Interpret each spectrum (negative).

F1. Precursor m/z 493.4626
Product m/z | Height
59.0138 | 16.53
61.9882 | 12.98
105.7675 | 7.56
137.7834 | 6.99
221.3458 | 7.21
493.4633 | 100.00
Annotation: Ion formula probably C32H61O3-. This scan alone may not settle the call. The spectrum may be mixed. Eluted at 14.4 min. Energy setting: 30.

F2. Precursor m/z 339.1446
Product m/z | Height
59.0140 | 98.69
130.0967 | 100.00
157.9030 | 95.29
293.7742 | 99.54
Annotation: Ion formula C17H23O7-; adduct and structure open. Another ion of the same compound would help confirm this. The spectrum may be mixed. Eluted at 14.4 min. Energy setting: 30.

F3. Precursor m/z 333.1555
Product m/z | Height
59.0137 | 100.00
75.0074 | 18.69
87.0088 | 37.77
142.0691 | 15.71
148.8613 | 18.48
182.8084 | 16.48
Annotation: Ion formula probably C15H25O8-. Estimated probability 0.65. Eluted at 14.4 min. Energy setting: 30.
Peak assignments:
87.0088 C3H3O3-
59.0137 C2H3O2-

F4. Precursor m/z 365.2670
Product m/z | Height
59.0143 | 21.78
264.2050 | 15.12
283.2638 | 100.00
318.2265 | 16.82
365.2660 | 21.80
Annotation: Ion formula probably C20H38NaO4-. Another ion of the same compound would help confirm this. Estimated probability 0.83. Eluted at 14.5 min. Energy setting: 30.
Peak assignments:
365.2660 precursor
283.2638 C18H35O2- loss of C2H3NaO2
59.0143 C2H3O2-

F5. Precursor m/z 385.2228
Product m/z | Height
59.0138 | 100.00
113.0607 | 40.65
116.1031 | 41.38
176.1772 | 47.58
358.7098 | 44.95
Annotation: Ion formula probably C20H33O7-. Estimated probability 0.70. The spectrum may be mixed. Eluted at 14.5 min. Energy setting: 30.
Peak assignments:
113.0607 C6H9O2-
59.0138 C2H3O2-

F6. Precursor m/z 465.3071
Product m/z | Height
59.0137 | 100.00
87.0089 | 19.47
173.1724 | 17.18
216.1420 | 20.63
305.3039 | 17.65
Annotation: Tentative formulas, best first: C23H45O9- (53% of fragment height). Eluted at 14.6 min. Energy setting: 30.

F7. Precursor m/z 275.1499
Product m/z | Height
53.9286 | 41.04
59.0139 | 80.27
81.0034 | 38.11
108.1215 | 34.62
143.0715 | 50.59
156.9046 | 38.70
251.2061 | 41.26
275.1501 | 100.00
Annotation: Ion formula C13H23O6-; adduct and structure open. This scan alone may not settle the call. Eluted at 14.6 min. Energy setting: 30.

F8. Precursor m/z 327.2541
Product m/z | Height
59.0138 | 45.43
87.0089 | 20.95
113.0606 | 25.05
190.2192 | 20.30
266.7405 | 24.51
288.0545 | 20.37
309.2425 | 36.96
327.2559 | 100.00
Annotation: Ion formula C19H35O4-; adduct and structure open. The spectrum may be mixed. Eluted at 14.7 min. Energy setting: 30.

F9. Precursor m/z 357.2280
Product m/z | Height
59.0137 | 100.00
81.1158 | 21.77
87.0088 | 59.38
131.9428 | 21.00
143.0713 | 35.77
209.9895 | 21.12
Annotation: Ion formula probably C19H33O6-. Estimated probability 0.64. The spectrum may be mixed. Eluted at 14.8 min. Energy setting: 30.
Peak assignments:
143.0713 C7H11O3-
87.0088 C3H3O3-
59.0137 C2H3O2-

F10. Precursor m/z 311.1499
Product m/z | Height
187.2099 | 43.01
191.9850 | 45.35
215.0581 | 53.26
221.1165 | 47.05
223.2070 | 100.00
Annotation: Ion formula probably C16H23O6-. Another ion of the same compound would help confirm this. The spectrum may be mixed. Eluted at 14.8 min. Energy setting: 30.

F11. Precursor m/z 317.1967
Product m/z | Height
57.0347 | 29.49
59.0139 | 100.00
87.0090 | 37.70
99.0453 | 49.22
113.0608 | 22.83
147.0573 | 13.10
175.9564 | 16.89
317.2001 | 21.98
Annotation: Unassigned. The spectrum may be mixed. Eluted at 14.8 min. Energy setting: 30.

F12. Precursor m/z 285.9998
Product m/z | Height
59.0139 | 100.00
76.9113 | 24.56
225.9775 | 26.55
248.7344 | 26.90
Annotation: Reads as inorganic or metal-containing ion. Estimated probability 0.65. The spectrum may be mixed. Eluted at 14.8 min. Energy setting: 30.

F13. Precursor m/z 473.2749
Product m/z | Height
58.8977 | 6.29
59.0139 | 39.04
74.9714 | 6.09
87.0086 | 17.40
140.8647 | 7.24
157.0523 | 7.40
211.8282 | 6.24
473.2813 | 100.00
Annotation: Not annotated. The spectrum may be mixed. Eluted at 14.8 min. Energy setting: 30.

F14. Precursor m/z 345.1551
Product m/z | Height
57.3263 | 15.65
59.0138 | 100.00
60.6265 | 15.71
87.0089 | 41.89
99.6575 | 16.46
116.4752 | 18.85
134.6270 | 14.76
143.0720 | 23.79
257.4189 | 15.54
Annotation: Ion formula C16H25O8-; adduct and structure open. Estimated probability 0.97. The spectrum may be mixed. Eluted at 14.9 min. Energy setting: 30.
Peak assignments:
143.0720 C7H11O3-
87.0089 C3H3O3-
59.0138 C2H3O2-

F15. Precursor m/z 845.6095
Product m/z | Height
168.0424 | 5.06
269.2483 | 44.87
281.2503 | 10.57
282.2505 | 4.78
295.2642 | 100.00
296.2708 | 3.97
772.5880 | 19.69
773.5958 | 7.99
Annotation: Ion formula probably C46H87NO10P-. Eluted at 14.9 min. Energy setting: 30.

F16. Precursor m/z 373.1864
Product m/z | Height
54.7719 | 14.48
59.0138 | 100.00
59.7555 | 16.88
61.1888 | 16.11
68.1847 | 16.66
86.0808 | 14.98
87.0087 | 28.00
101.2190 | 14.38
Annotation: Ion formula C18H29O8-; adduct and structure open. Estimated probability 0.94. Eluted at 14.9 min. Energy setting: 30.
Peak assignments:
87.0087 C3H3O3-
59.0138 C2H3O2-

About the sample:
Sample origin: Caenorhabditis elegans
Acquired on: Thermo Orbitrap ID-X Tribrid
Study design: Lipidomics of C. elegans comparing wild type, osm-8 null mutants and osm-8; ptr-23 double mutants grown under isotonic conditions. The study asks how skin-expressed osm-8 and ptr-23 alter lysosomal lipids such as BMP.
Material: whole worms (day 1 adults)
Method: negative mode lipidomics, C18
Time: day 1 adult
Genotype: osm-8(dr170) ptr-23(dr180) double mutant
Medium: NGM plates with OP50, 51 mM NaCl
Dataset: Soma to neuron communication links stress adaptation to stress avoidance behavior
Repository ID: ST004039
